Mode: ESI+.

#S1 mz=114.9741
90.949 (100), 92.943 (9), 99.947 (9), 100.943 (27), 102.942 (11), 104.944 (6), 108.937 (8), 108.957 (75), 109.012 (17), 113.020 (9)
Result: Likely inorganic or metal-containing ion. tR 15.0 min.

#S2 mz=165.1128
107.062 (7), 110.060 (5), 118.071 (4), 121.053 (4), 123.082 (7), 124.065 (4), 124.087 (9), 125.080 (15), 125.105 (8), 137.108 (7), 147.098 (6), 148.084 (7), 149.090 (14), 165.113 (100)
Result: Ion formula C8H13N4+; adduct and structure open. A better scan would help confirm this. tR 14.6 min.

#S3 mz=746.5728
87.053 (8), 175.136 (5), 184.072 (56), 308.296 (9, C20H38NO+), 310.305 (5), 339.286 (6, C21H39O3+), 603.545 (13, C36H76O4P+), 604.537 (8, C35H75NO4P+), 605.552 (100, C39H73O4+), 606.549 (43), 607.556 (10), 663.450 (5), 744.537 (9), 744.606 (10)
Result: Best ion formula, uncertain: C41H81NO8P+. Class: Glycerophospholipids. tR 14.4 min.

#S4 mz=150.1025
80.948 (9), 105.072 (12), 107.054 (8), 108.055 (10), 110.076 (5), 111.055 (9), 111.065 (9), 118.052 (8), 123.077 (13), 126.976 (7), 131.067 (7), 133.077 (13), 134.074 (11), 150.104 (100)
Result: Ion formula C8H12N3+; adduct and structure open. A better scan would help confirm this. tR 14.6 min.

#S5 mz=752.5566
87.054 (97), 184.077 (22), 361.274 (92, C23H37O3+), 362.281 (22), 392.296 (36), 393.292 (17), 484.282 (22, C23H44NNaO6P+), 495.272 (19), 607.383 (17), 611.535 (21, C39H72NaO3+), 663.451 (23), 749.500 (25), 750.517 (16), 752.557 (100, precursor)
Result: Ion formula C41H80NNaO7P+; adduct and structure open. Class: Glycerophospholipids. This ion alone may not settle the call. tR 14.5 min.

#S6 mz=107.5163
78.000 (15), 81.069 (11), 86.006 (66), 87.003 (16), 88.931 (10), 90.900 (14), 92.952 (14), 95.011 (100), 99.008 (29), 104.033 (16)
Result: No annotation. tR 14.8 min.

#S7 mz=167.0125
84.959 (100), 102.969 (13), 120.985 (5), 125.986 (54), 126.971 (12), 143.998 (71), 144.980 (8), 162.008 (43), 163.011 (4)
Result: Likely inorganic or metal-containing ion. tR 14.8 min.

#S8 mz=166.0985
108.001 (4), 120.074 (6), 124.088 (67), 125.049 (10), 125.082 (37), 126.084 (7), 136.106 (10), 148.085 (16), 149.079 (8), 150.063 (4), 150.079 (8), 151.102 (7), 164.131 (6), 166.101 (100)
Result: Ranked ion formulas (unconfirmed): C8H12N3O+ (score 0.23, explains 39%). Mass differences fit C2H2O to 124.088. tR 14.6 min.

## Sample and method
Species: Homo sapiens
Mass spectrometer: maXis
Sample: a blank or control run
Material: sputum
Method: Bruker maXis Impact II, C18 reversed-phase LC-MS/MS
Clinical group: cystic fibrosis
Extract: ethyl acetate and methanol
Data set: Longitudinal CF Sputum Samples
